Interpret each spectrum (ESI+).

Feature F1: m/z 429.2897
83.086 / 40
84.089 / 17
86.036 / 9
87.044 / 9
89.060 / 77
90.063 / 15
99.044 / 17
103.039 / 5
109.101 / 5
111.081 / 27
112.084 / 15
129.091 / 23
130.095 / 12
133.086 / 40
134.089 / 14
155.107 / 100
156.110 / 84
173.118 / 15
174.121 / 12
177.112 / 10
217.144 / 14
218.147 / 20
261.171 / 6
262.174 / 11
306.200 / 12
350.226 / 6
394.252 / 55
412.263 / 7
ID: Likely formula C19H38O9 ([M+NH4]+, ion C19H42NO9+). What was isolated is the M+1 isotope of that ion. Confidence 0.72. Retention time: 333 s.

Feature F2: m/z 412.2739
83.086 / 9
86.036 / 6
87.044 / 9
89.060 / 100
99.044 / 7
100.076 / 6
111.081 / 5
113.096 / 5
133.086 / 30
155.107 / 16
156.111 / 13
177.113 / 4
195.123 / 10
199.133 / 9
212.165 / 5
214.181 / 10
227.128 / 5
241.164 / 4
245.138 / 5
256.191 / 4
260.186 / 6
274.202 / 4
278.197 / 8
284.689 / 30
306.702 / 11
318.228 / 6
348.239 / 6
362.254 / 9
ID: By mass alone: 155.107 C9H15O2+, 111.081 C7H11O+, 100.076 C5H10NO+, 99.044 C5H7O2+, 89.060 C4H9O2+, 87.044 C4H7O2+, 83.086 C6H11+. Commonly read as 89.060 (polyethylene glycol unit), though other structures fit. No formula scored well. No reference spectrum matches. Retention time: 334 s.

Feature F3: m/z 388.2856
79.055 / 1 C6H7+
81.070 / 1 C6H9+
84.045 / 1 C4H6NO+
87.044 / 1 C4H7O2+
89.060 / 16
93.070 / 1 C7H9+
105.070 / 1 C8H9+
107.086 / 1 C8H11+
112.112 / 5 C7H14N+
119.086 / 1 C9H11+
124.112 / 1 C8H14N+
127.076 / 1 C7H11O2+
133.086 / 10
138.128 / 2 C9H16N+
145.101 / 1 C11H13+
150.128 / 1 C10H16N+
152.143 / 1 C10H18N+
164.144 / 1 C11H18N+
177.112 / 3
178.159 / 1 C12H20N+
192.175 / 1 C13H22N+
244.101 / 1
326.285 / 2 C23H36N+
335.149 / 1
353.160 / 1
370.275 / 2 C24H36NO2+
371.228 / 4
388.286 / 100 C24H38NO3+ (precursor)
ID: Ion formula probably C24H38NO3+. The call may need more than this one scan. Confidence 0.57. Retention time: 334 s.

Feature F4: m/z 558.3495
87.044 / 5 C4H7O2+
89.060 / 40 C4H9O2+
93.070 / 4 C7H9+
99.044 / 6 C5H7O2+
111.044 / 6 C6H7O2+
125.060 / 6 C7H9O2+
125.096 / 15 C8H13O+
133.086 / 27
135.081 / 5 C9H11O+
143.071 / 7 C7H11O3+
153.091 / 13 C9H13O2+
169.086 / 20 C9H13O3+
171.102 / 4 C9H15O3+
177.113 / 8
187.097 / 100 C9H15O4+
197.118 / 12 C11H17O3+
231.123 / 24 C11H19O5+
259.155 / 4 C13H23O5+
275.149 / 25 C13H23O6+
319.176 / 11
363.202 / 6
407.229 / 5
495.281 / 18 C23H43O11+
558.354 / 15 C25H52NO12+ (precursor)
ID: Likely formula C25H48O12 ([M+NH4]+, ion C25H52NO12+). Confidence 0.82. Retention time: 334 s.

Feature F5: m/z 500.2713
87.044 / 8 C4H7O2+
89.060 / 26 C4H9O2+
103.039 / 10 C4H7O3+
125.060 / 4 C7H9O2+
133.086 / 16
143.071 / 5 C7H11O3+
169.086 / 12 C9H13O3+
173.118 / 21 C9H17O3+
174.121 / 11
187.097 / 100 C9H15O4+
201.112 / 6 C10H17O4+
227.128 / 6 C12H19O4+
231.123 / 12 C11H19O5+
275.149 / 9 C13H23O6+
319.176 / 4 C15H27O7+
407.228 / 4 C19H35O9+
ID: Likely formula C21H38O12 ([M+NH4]+, ion C21H42NO12+). Confidence 0.83. Retention time: 335 s.

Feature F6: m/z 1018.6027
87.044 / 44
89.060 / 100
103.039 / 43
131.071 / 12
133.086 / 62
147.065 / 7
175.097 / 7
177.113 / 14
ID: By mass alone: 147.065 C6H11O4+, 131.071 C6H11O3+, 103.039 C4H7O3+, 89.060 C4H9O2+, 87.044 C4H7O2+. Commonly read as 89.060 (polyethylene glycol unit), though other structures fit. No formula scored well. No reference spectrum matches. Retention time: 339 s.

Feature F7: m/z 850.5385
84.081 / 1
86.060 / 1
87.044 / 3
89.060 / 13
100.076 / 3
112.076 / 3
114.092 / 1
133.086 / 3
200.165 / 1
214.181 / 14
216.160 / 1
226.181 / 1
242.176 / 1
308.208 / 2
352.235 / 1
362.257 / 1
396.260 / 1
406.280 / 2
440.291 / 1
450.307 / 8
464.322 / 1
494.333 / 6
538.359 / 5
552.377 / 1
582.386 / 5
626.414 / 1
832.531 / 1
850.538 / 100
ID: By mass alone: 114.092 C6H12NO+, 112.076 C6H10NO+, 100.076 C5H10NO+, 89.060 C4H9O2+, 87.044 C4H7O2+, 86.060 C4H8NO+, 84.081 C5H10N+. Commonly read as 89.060 (polyethylene glycol unit), though other structures fit. No formula scored well. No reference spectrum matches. Retention time: 342 s.

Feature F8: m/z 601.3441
89.060 / 34 C4H9O2+
97.065 / 4 C6H9O+
125.060 / 13 C7H9O2+
133.086 / 18
141.091 / 5 C8H13O2+
143.070 / 10 C7H11O3+
169.086 / 30 C9H13O3+
187.097 / 100 C9H15O4+
231.123 / 21 C11H19O5+
275.149 / 17 C13H23O6+
319.176 / 5 C15H27O7+
ID: Ion formula probably C27H53O14+. Confidence 0.56. Retention time: 348 s.

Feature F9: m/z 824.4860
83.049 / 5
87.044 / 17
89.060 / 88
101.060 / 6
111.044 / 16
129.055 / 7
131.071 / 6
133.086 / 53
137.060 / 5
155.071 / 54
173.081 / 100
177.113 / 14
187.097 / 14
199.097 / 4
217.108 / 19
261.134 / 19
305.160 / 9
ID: By mass alone: 173.081 C8H13O4+, 155.071 C8H11O3+, 131.071 C6H11O3+, 129.055 C6H9O3+, 111.044 C6H7O2+, 101.060 C5H9O2+, 89.060 C4H9O2+, 87.044 C4H7O2+, 83.049 C5H7O+. Commonly read as 89.060 (polyethylene glycol unit), though other structures fit. No formula scored well. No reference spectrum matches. Retention time: 355 s.

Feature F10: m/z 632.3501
87.044 / 11 C4H7O2+
89.060 / 24 C4H9O2+
103.039 / 21 C4H7O3+
103.076 / 5 C5H11O2+
125.060 / 5 C7H9O2+
133.086 / 17
143.071 / 7 C7H11O3+
169.086 / 16 C9H13O3+
173.118 / 6 C9H17O3+
177.113 / 4
187.097 / 100 C9H15O4+
231.123 / 17 C11H19O5+
275.149 / 12 C13H23O6+
319.176 / 5 C15H27O7+
ID: Ion formula probably C27H54NO15+. Confidence 0.56. Retention time: 356 s.

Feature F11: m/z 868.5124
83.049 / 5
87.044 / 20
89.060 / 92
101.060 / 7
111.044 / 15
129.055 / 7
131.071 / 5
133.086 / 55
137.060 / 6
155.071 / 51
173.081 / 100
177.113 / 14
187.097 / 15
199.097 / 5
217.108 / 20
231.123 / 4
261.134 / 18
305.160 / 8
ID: By mass alone: 173.081 C8H13O4+, 155.071 C8H11O3+, 131.071 C6H11O3+, 129.055 C6H9O3+, 111.044 C6H7O2+, 101.060 C5H9O2+, 89.060 C4H9O2+, 87.044 C4H7O2+. Commonly read as 89.060 (polyethylene glycol unit), though other structures fit. No formula scored well. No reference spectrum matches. Retention time: 359 s.

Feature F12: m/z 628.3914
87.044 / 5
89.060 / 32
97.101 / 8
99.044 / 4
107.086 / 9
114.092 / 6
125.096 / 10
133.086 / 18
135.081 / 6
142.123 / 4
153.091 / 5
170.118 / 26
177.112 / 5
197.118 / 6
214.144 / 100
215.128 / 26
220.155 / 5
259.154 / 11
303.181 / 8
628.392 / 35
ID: Tentative formulas, best first: C29H58NO13+ (100% of fragment height). Under C29H58NO13+: peaks explained: 303.181 C15H27O6+, 259.154 C13H23O5+, 220.155 C10H22NO4+, 215.128 C11H19O4+, 214.144 C11H20NO3+, 197.118 C11H17O3+, 170.118 C9H16NO2+, 153.091 C9H13O2+, 142.123 C8H16NO+, 135.081 C9H11O+, 125.096 C8H13O+, 114.092 C6H12NO+, 107.086 C8H11+, 99.044 C5H7O2+, 97.101 C7H13+, 89.060 C4H9O2+, 87.044 C4H7O2+. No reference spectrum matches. Retention time: 359 s.

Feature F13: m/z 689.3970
87.044 / 6 C4H7O2+
89.060 / 40 C4H9O2+
97.065 / 4 C6H9O+
125.060 / 12 C7H9O2+
133.086 / 22
141.091 / 4 C8H13O2+
143.071 / 11 C7H11O3+
169.086 / 30 C9H13O3+
177.113 / 5
187.097 / 100 C9H15O4+
214.144 / 11
231.123 / 21 C11H19O5+
275.149 / 16 C13H23O6+
319.176 / 6 C15H27O7+
ID: Ion formula probably C31H61O16+. Another ion of the same compound would help confirm this. Confidence 0.85. Retention time: 360 s.

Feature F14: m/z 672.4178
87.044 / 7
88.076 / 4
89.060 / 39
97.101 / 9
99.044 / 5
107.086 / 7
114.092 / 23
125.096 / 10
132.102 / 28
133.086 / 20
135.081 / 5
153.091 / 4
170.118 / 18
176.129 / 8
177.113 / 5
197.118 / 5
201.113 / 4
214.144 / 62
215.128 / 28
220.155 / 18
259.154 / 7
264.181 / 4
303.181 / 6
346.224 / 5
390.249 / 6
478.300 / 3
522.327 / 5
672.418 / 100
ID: Tentative formulas, best first: C31H62NO14+ (100% of fragment height); C35H64NO7P2+ (100% of fragment height). Under C31H62NO14+: main product ions: 522.327 C25H48NO10+, 390.249 C19H36NO7+, 346.224 C17H32NO6+, 303.181 C15H27O6+, 264.181 C12H26NO5+, 259.154 C13H23O5+, 220.155 C10H22NO4+, 215.128 C11H19O4+, 214.144 C11H20NO3+, 201.113 C10H17O4+, 197.118 C11H17O3+, 176.129 C8H18NO3+, 170.118 C9H16NO2+, 153.091 C9H13O2+, 135.081 C9H11O+, 132.102 C6H14NO2+, 125.096 C8H13O+, 114.092 C6H12NO+, 107.086 C8H11+, 99.044 C5H7O2+, 97.101 C7H13+, 89.060 C4H9O2+, 88.076 C4H10NO+, 87.044 C4H7O2+. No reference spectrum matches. Retention time: 366 s.

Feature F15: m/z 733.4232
87.044 / 8 C4H7O2+
89.060 / 47 C4H9O2+
97.065 / 4 C6H9O+
125.060 / 11 C7H9O2+
133.086 / 25
141.091 / 4 C8H13O2+
143.071 / 11 C7H11O3+
169.086 / 28 C9H13O3+
177.113 / 5
187.097 / 100 C9H15O4+
214.144 / 19
231.123 / 22 C11H19O5+
275.150 / 17 C13H23O6+
319.176 / 5 C15H27O7+
ID: Ion formula probably C33H65O17+. Another ion of the same compound would help confirm this. Confidence 0.83. Retention time: 366 s.

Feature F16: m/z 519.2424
89.060 / 1 C4H9O2+
133.086 / 1
231.084 / 1 C8H16NaO6+
261.132 / 2 C10H22NaO6+
275.110 / 1 C10H20NaO7+
305.159 / 1 C12H26NaO7+
319.137 / 16 C12H24NaO8+
363.163 / 7 C14H28NaO9+
461.237 / 12 C20H38NaO10+
501.230 / 1 C22H38NaO11+
519.241 / 100 C22H40NaO12+ (precursor)
ID: Likely formula C22H40O12 ([M+Na]+, ion C22H40NaO12+). Another ion of the same compound would help confirm this. Confidence 0.77. Retention time: 367 s.

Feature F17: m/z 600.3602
89.060 / 27 C4H9O2+
99.044 / 5 C5H7O2+
123.081 / 12 C8H11O+
133.086 / 20
151.076 / 10 C9H11O2+
169.087 / 5 C9H13O3+
177.113 / 5
195.102 / 5 C11H15O3+
213.113 / 100 C11H17O4+
257.139 / 12 C13H21O5+
ID: Ion formula probably C27H54NO13+. Another ion of the same compound would help confirm this. Confidence 0.78. Retention time: 368 s.

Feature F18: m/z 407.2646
79.055 / 6 C6H7+
81.070 / 8 C6H9+
83.086 / 5 C6H11+
89.060 / 25 C4H9O2+
97.101 / 20 C7H13+
99.044 / 14 C5H7O2+
101.060 / 5 C5H9O2+
107.086 / 7 C8H11+
125.096 / 28 C8H13O+
133.086 / 10
169.123 / 100 C10H17O2+
187.133 / 12 C10H19O3+
231.160 / 6 C12H23O4+
ID: Ion formula probably C20H39O8+. Confidence 0.83. Retention time: 371 s.

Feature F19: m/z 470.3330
81.070 / 5 C6H9+
87.044 / 13 C4H7O2+
89.060 / 67 C4H9O2+
97.101 / 16 C7H13+
99.044 / 7 C5H7O2+
100.052 / 45
103.039 / 5 C4H7O3+
107.086 / 6 C8H11+
125.096 / 33 C8H13O+
133.086 / 35
143.107 / 9 C8H15O2+
155.071 / 18 C8H11O3+
169.123 / 100 C10H17O2+
173.081 / 8 C8H13O4+
177.113 / 9
187.133 / 19 C10H19O3+
197.117 / 5 C11H17O3+
201.112 / 9 C10H17O4+
215.128 / 91 C11H19O4+
217.107 / 5 C10H17O5+
231.159 / 18 C12H23O4+
257.139 / 11 C13H21O5+
275.185 / 11
319.212 / 9
389.219 / 6
407.265 / 42 C20H39O8+
425.275 / 7 C20H41O9+
470.336 / 19 C22H48NO9+ (precursor)
ID: Ion formula probably C22H48NO9+. The call may need more than this one scan. Confidence 0.63. Retention time: 372 s.
Structure candidates for C22H44O9 [M+NH4]+, most likely first: 0.30 CCCCCCCC(=O)OCCOCCOCCOCCOCCOCCOCCO; 0.70 none of these

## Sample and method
Source given for the study: environmental samples
Instrument: Q Exactive
This injection: material: coastal water dissolved organic matter (PPL extract)
Project: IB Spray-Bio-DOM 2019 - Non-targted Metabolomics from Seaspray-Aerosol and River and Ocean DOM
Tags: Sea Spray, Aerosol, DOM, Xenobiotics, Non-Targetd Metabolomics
